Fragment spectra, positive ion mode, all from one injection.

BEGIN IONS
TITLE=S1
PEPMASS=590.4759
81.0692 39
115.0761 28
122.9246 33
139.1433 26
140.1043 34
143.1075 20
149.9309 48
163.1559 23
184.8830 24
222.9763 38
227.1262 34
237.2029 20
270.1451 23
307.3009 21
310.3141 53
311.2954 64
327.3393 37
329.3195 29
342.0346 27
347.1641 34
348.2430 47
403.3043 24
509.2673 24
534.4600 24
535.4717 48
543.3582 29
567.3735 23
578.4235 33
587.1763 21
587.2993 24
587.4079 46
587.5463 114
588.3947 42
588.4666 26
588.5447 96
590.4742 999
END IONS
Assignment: Ion formula probably C34H65NNaO5+. This ion alone may not settle the call. Eluted at 9.7 min.

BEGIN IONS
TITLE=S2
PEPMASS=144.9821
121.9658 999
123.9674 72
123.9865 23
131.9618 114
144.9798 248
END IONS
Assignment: Reads as inorganic or metal-containing ion. Eluted at 10.0 min.

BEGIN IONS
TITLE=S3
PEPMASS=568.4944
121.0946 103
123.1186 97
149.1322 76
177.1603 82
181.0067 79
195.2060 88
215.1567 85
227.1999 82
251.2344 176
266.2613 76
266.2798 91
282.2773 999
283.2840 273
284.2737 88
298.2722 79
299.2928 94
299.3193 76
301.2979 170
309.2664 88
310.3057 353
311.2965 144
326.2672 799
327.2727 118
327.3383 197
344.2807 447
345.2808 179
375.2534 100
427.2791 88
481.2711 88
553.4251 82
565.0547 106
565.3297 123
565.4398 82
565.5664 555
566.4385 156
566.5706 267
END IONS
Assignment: Ion formula probably C34H66NO5+. Eluted at 9.7 min.

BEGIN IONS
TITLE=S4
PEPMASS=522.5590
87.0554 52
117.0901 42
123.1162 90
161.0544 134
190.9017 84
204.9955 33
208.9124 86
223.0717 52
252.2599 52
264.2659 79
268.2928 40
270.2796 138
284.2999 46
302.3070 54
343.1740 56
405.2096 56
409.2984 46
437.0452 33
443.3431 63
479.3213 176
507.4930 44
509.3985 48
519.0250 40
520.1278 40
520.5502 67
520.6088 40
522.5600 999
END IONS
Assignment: Low-mass fragments fit 123.1162 C9H15+, 87.0554 C3H7N2O+. Formula: undetermined. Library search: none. Eluted at 9.8 min.

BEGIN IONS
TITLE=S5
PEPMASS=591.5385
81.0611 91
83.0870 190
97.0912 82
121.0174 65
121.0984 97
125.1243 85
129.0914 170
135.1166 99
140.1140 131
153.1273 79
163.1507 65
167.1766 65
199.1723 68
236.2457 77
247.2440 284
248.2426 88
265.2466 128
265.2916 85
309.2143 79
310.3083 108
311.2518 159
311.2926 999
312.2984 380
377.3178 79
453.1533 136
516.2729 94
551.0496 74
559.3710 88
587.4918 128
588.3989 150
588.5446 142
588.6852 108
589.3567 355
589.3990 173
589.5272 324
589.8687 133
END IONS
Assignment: Composition C38H71O4+; not identified further. This scan alone may not settle the call. Some main peaks are unassigned, so the spectrum may be mixed. Eluted at 10.2 min.

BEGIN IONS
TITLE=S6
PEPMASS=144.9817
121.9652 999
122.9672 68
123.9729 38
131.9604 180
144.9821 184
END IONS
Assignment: Ion formula probably C2H7ClO3P+. Some main peaks are unassigned, so the spectrum may be mixed. Eluted at 10.0 min.

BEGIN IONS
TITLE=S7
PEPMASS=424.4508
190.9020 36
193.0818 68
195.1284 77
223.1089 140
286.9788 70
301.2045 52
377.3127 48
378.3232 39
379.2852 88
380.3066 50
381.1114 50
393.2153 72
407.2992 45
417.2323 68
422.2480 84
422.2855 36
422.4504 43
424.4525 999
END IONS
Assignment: Ion formula probably C28H58NO+. This scan alone may not settle the call. Eluted at 9.9 min.

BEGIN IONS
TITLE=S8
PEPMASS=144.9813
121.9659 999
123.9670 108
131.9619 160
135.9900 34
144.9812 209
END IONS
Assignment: Reads as inorganic or metal-containing ion. Eluted at 10.2 min.

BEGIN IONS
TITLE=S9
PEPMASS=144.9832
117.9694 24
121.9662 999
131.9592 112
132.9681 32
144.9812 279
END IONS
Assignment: Ion formula probably C5H2N2NaS+. This scan alone may not settle the call. Some main peaks are unassigned, so the spectrum may be mixed. Eluted at 10.0 min.

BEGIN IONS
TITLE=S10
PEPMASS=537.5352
85.1055 39
281.2956 183 C18H37N2+
282.2792 999 C18H36NO+
283.2792 145
299.3068 99 C18H39N2O+
300.3083 43
304.0744 24
328.0823 20
416.8026 21
535.5563 27
537.5364 280 C34H69N2O2+ (precursor)
END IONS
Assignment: [M+H]+ of C34H68N2O2; a weak lead is N-[2-(hexadecanoylamino)ethyl]hexadecanamide, CCCCCCCCCCCCCCCC(=O)NCCNC(=O)CCCCCCCCCCCCCCC or something close to it. Likely class: Fatty Acyls. This scan alone may not settle the call. Eluted at 10.4 min.
Chance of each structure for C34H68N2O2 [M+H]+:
- N-[2-(hexadecanoylamino)ethyl]hexadecanamide, CCCCCCCCCCCCCCCC(=O)NCCNC(=O)CCCCCCCCCCCCCCC 63%
- none of these 37%

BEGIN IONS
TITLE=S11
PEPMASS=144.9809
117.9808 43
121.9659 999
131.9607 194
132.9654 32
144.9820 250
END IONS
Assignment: Reads as inorganic or metal-containing ion. Eluted at 10.0 min.

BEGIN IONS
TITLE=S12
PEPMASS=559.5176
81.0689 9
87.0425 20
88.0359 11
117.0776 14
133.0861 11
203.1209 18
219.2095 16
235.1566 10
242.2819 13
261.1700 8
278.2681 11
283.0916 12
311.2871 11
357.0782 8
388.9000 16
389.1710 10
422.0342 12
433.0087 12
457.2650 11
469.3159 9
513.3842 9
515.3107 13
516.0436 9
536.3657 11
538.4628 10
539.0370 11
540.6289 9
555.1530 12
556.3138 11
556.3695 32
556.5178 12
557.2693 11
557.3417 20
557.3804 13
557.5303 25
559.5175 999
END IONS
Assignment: Ion formula probably C34H68N2NaO2+. This ion alone may not settle the call. Eluted at 10.4 min.

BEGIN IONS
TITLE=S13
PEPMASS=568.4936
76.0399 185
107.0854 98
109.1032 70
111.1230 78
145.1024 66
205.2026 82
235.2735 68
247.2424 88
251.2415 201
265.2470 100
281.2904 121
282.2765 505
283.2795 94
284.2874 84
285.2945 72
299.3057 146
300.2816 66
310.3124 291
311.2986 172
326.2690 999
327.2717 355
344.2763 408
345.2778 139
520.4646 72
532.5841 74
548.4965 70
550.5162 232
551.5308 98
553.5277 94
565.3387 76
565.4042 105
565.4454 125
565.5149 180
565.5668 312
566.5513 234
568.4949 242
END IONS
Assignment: Ion formula probably C34H66NO5+. Eluted at 9.7 min.

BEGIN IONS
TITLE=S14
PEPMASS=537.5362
254.2403 32
281.2946 139 C18H37N2+
282.2795 999 C18H36NO+
283.2805 221
299.3051 184 C18H39N2O+
300.3047 35
537.5349 385 C34H69N2O2+ (precursor)
END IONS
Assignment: [M+H]+ of C34H68N2O2; a weak lead is N-[2-(hexadecanoylamino)ethyl]hexadecanamide, CCCCCCCCCCCCCCCC(=O)NCCNC(=O)CCCCCCCCCCCCCCC or something close to it. Likely class: Fatty Acyls. Eluted at 10.4 min.
Chance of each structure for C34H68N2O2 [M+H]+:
- N-[2-(hexadecanoylamino)ethyl]hexadecanamide, CCCCCCCCCCCCCCCC(=O)NCCNC(=O)CCCCCCCCCCCCCCC 68%
- none of these 32%

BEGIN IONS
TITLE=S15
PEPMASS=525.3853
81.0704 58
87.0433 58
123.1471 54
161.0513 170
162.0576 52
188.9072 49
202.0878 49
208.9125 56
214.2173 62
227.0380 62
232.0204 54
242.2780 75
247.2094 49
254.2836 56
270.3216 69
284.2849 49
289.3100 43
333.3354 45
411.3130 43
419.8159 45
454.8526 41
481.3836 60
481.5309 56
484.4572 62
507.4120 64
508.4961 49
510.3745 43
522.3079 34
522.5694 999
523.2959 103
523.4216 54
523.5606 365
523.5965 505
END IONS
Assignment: Low-mass fragments fit 87.0433 C4H7O2+, 81.0704 C6H9+. Formula: undetermined. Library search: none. Eluted at 9.8 min.

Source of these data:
Organism or sample type: Homo sapiens
Mass spectrometer: maXis impact HD
Material: stool (fecal swab)
Method: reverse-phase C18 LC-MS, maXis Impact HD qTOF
Extract: 90% ethanol-water
Dataset: American Gut Phase 1 - Metabolomics
